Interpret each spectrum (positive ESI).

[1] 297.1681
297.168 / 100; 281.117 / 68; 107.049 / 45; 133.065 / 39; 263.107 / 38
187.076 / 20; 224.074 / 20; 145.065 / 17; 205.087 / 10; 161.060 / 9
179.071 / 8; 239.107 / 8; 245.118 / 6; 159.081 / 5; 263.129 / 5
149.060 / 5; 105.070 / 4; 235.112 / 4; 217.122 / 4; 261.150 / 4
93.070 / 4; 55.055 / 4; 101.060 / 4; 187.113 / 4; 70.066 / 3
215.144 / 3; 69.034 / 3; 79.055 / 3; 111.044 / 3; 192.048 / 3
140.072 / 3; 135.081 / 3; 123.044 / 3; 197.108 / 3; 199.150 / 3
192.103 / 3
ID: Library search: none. No formula scored well. Low-mass fragments fit 107.049 C7H7O+, 105.070 C8H9+, 101.060 C5H9O2+, 93.070 C7H9+. RT = 181 s

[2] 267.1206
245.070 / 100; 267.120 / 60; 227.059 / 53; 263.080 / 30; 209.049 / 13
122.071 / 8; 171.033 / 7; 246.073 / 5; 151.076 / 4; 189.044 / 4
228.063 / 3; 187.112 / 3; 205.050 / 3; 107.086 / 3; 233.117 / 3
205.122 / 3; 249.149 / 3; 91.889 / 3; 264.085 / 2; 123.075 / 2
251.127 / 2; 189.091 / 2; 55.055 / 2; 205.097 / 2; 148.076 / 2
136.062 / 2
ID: Best ion formula, uncertain: C12H20NaO5+. This ion alone may not settle the call. Some main peaks are unassigned, so the spectrum may be mixed. RT = 182 s

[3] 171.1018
97.101 / 100 (C7H13+ loss of C2H2O3); 55.055 / 98 (C4H7+ loss of C5H8O3); 83.086 / 85 (C6H11+ loss of C3H4O3); 142.147 / 84; 100.112 / 81
125.096 / 32 (C8H13O+ loss of CH2O2); 107.086 / 27 (C8H11+ loss of CH2O2 + H2O); 98.097 / 24; 113.108 / 23; 79.054 / 22 (C6H7+ loss of C3H8O3)
81.070 / 18 (C6H9+ loss of C3H6O3); 69.070 / 17 (C5H9+ loss of C4H6O3); 67.055 / 16 (C5H7+ loss of C4H8O3); 126.092 / 16; 93.070 / 11 (C7H9+ loss of C2H6O3)
89.071 / 11; 72.081 / 10; 69.034 / 10 (C4H5O+ loss of C5H10O2); 111.081 / 9 (C7H11O+ loss of C2H4O2); 127.112 / 9 (C8H15O+ loss of CO2)
148.977 / 8; 98.105 / 8; 72.045 / 8; 130.967 / 7; 55.018 / 7 (C3H3O+ loss of C6H12O2)
86.097 / 6; 109.101 / 6 (C8H13+ loss of CH2O3); 143.150 / 6; 88.953 / 6; 150.014 / 5
101.116 / 5; 83.049 / 5 (C5H7O+ loss of C4H8O2); 56.058 / 4; 84.089 / 4; 135.081 / 4
141.139 / 3
ID: Likely formula C9H14O3 ([M+H]+, ion C9H15O3+). (p = 0.76). RT = 182 s

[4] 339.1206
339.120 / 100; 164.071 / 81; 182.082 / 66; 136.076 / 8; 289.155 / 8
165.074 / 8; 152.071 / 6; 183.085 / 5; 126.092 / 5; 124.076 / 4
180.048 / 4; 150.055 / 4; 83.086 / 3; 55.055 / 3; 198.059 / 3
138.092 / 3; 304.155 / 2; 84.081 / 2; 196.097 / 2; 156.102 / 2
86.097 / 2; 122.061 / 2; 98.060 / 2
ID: The ion is C18H20NaO5+. This ion alone may not settle the call. Some main peaks are unassigned, so the spectrum may be mixed. RT = 183 s

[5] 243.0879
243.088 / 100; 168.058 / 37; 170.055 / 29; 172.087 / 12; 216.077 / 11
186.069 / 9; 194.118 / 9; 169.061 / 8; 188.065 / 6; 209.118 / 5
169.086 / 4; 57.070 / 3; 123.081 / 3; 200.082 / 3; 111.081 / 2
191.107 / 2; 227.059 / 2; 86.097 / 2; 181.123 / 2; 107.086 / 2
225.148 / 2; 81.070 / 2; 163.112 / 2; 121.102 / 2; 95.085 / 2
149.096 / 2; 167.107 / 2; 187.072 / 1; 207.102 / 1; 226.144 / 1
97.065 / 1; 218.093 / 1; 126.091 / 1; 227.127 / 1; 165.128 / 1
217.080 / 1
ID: The ion is C12H11N4O2+. RT = 184 s

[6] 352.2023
352.202 / 100 (C21H26N3O2+ (precursor)); 123.092 / 40 (C7H11N2+); 101.060 / 27 (C5H9O2+); 55.055 / 23 (C4H7+); 252.150 / 21 (C16H18N3+ loss of C5H8O2)
130.066 / 17 (C9H8N+); 83.049 / 7 (C5H7O+); 59.050 / 5 (C3H7O+); 210.113 / 4; 126.092 / 4 (C7H12NO+)
152.071 / 4 (C8H10NO2+); 164.930 / 4; 289.155 / 4; 253.153 / 3; 86.097 / 3 (C5H12N+)
170.118 / 3 (C9H16NO2+ loss of C12H10N2); 166.087 / 3 (C9H12NO2+ loss of C12H14N2); 223.144 / 3 (C12H19N2O2+ loss of C9H7N); 228.123 / 3; 138.092 / 3 (C8H12NO+)
164.071 / 2 (C9H10NO2+ loss of C12H16N2); 83.086 / 2 (C6H11+); 120.081 / 2 (C8H10N+); 124.095 / 2; 217.050 / 2
182.118 / 2 (C10H16NO2+ loss of C11H10N2); 307.164 / 2; 131.069 / 2; 70.066 / 2 (C4H8N+); 140.107 / 2
184.097 / 2; 132.103 / 2; 84.081 / 1; 122.060 / 1; 137.060 / 1
81.070 / 1
ID: Best ion formula, uncertain: C21H26N3O2+. (p = 0.68). RT = 184 s

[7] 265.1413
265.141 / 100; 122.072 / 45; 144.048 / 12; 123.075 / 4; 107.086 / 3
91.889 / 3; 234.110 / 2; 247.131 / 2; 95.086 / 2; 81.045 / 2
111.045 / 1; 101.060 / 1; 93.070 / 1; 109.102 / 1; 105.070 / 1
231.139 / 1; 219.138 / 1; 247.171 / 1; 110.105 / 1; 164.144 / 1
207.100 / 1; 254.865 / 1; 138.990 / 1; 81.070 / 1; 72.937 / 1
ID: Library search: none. Tentative formulas, best first: C11H17N6O2+ (64% of fragment height). Low-mass fragments fit 122.072 C6H8N3+, 107.086 C8H11+. RT = 184 s

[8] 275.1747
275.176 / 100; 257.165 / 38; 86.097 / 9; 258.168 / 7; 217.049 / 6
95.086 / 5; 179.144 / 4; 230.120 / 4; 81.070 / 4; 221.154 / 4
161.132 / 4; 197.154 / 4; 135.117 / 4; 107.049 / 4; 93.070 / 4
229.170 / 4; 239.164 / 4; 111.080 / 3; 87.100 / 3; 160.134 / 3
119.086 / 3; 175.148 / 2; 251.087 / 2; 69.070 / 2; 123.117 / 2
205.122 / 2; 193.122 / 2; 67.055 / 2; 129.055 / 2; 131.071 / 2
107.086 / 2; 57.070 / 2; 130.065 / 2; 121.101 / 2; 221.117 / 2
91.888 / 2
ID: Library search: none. Tentative formulas, best first: C16H23N2O2+ (76% of fragment height). The first would be C16H22N2O2 as [M+H]+. Under C16H23N2O2+: main product ions: 257.165 C16H21N2O+, 229.170 C15H21N2+, 221.154 C14H21O2+, 205.122 C13H17O2+, 197.154 C12H21O2+, 193.122 C12H17O2+, 179.144 C12H19O+, 175.148 C13H19+, 161.132 C12H17+, 160.134 C8H18NO2+, 135.117 C10H15+, 130.065 C9H8N+, 123.117 C9H15+, 121.101 C9H13+, 119.086 C9H11+, 111.080 C7H11O+, 107.086 C8H11+, 107.049 C7H7O+, 95.086 C7H11+, 93.070 C7H9+, 86.097 C5H12N+, 81.070 C6H9+, 69.070 C5H9+, 67.055 C5H7+, 57.070 C4H9+. Mass differences fit H2O to 257.165. RT = 185 s

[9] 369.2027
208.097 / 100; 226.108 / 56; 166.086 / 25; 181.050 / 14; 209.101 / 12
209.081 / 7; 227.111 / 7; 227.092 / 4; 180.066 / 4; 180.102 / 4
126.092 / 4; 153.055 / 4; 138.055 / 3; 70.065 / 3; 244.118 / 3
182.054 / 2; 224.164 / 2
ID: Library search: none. Tentative formulas, best first: C18H29N2O6+ (89% of fragment height). Low-mass fragments fit 166.086 C9H12NO2+. RT = 186 s

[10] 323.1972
168.102 / 100 (C9H14NO2+ loss of C8H13NO2); 108.081 / 79 (C7H10N+); 59.050 / 65 (C3H7O+); 180.102 / 57 (C10H14NO2+ loss of C7H13NO2); 115.076 / 49 (C6H11O2+)
166.087 / 18 (C9H12NO2+ loss of C8H15NO2); 305.186 / 15 (C17H25N2O3+ loss of H2O); 138.092 / 15 (C8H12NO+ loss of C9H15NO3); 169.105 / 13; 97.065 / 12 (C6H9O+)
245.165 / 11 (C15H21N2O+ loss of C2H6O3); 156.102 / 11 (C8H14NO2+ loss of C9H13NO2); 117.091 / 10 (C6H13O2+); 124.076 / 8 (C7H10NO+ loss of C10H17NO3); 57.034 / 8 (C3H5O+)
181.105 / 7; 223.123 / 7 (C15H15N2+ loss of C2H12O4); 247.144 / 6 (C14H19N2O2+ loss of C3H8O2); 109.084 / 6; 95.086 / 6 (C7H11+)
150.092 / 5 (C9H12NO+ loss of C8H15NO3); 101.060 / 4 (C5H9O2+); 131.071 / 4 (C6H11O3+ loss of C11H16N2O); 69.070 / 4 (C5H9+); 306.190 / 4
283.165 / 4; 164.070 / 4; 55.055 / 3; 265.155 / 3; 67.055 / 3
91.888 / 3; 120.081 / 3; 198.113 / 2; 123.081 / 2; 91.890 / 2
ID: Best ion formula, uncertain: C17H27N2O4+. (p = 0.64). RT = 188 s

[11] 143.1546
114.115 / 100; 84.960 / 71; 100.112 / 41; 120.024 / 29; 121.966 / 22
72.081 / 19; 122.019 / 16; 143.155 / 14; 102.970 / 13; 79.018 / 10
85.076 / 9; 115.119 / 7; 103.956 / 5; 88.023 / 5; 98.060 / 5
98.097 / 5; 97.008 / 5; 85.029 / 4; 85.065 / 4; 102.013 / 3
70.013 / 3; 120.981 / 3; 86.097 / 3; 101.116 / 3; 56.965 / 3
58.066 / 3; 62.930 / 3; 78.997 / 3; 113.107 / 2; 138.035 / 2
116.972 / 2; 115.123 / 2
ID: Likely formula C8H18N2 ([M+H]+, ion C8H19N2+). RT = 188 s

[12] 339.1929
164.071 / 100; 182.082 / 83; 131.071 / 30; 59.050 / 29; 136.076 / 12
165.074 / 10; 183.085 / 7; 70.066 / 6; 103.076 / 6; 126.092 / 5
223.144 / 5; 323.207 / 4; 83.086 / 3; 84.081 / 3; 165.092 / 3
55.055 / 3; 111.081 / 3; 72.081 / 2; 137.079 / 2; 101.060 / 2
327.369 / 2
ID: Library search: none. No formula scored well. Low-mass fragments fit 136.076 C8H10NO+, 131.071 C6H11O3+, 126.092 C7H12NO+, 103.076 C5H11O2+, 70.066 C4H8N+, 59.050 C3H7O+. RT = 189 s

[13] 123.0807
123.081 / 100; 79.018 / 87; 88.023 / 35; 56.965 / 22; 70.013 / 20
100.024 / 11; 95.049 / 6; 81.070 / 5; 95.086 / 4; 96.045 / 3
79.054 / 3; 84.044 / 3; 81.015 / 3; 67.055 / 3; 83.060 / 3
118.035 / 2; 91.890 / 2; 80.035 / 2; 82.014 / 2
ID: The ion is C8H11O+. May be an in-source fragment. RT = 190 s

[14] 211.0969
149.060 / 100 (C9H9O2+ from *CCOC(=O)c1ccccc1); 105.034 / 58 (C7H5O+ benzoyl); 150.063 / 11; 126.092 / 8; 83.086 / 5 (C6H11+ loss of C5H4O4)
106.037 / 4; 194.118 / 3; 55.055 / 3
ID: Likely 2-(2-Hydroxyethoxy)ethyl benzoate, O=C(OCCOCCO)c1ccccc1 (C11H14O4, [M+H]+). Class: Benzene and substituted derivatives. (p = 0.76). RT = 191 s.
Structure candidates for C11H14O4 [M+H]+, most likely first: 2-(2-Hydroxyethoxy)ethyl benzoate, O=C(OCCOCCO)c1ccccc1 (0.76); none of these (0.24)

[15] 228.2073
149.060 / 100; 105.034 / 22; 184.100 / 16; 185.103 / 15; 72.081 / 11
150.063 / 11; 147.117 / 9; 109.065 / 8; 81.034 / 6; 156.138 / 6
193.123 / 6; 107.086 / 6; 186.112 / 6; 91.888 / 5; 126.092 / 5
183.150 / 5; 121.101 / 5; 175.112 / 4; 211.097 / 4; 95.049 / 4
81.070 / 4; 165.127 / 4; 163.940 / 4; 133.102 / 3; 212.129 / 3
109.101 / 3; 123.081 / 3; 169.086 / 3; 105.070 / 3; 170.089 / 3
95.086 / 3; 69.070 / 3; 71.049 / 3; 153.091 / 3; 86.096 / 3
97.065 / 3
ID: Best ion formula, uncertain: C12H26N3O+. This spectrum alone may not be enough to confirm it. Some main peaks are unassigned, so the spectrum may be mixed. RT = 192 s

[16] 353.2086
289.155 / 100 (C16H21N2O3+ loss of C2H8O2); 152.071 / 60 (C8H10NO2+); 164.071 / 59 (C9H10NO2+ loss of C9H19NO3); 150.055 / 34 (C8H8NO2+); 138.092 / 25 (C8H12NO+)
182.082 / 23 (C9H12NO3+ loss of C9H17NO2); 307.165 / 18 (C16H23N2O4+ loss of C2H6O); 290.158 / 17; 122.060 / 15 (C7H8NO+); 156.102 / 14 (C8H14NO2+ loss of C10H15NO3)
140.107 / 12 (C8H14NO+); 97.065 / 10 (C6H9O+); 124.076 / 9 (C7H10NO+); 108.044 / 8 (C6H6NO+); 136.076 / 7 (C8H10NO+)
272.128 / 7 (C16H18NO3+ loss of C2H11NO2); 198.113 / 6 (C10H16NO3+ loss of C8H13NO2); 353.208 / 6 (C18H29N2O5+ (precursor)); 153.074 / 6; 165.074 / 6
210.113 / 6 (C11H16NO3+ loss of C7H13NO2); 216.102 / 5; 335.198 / 4; 202.087 / 4; 308.168 / 3
126.092 / 3; 244.133 / 3; 183.085 / 3; 95.086 / 3; 151.058 / 3
230.118 / 3; 228.123 / 2; 139.095 / 2
ID: Best ion formula, uncertain: C18H29N2O5+. This ion alone may not settle the call. (p = 0.51). RT = 196 s
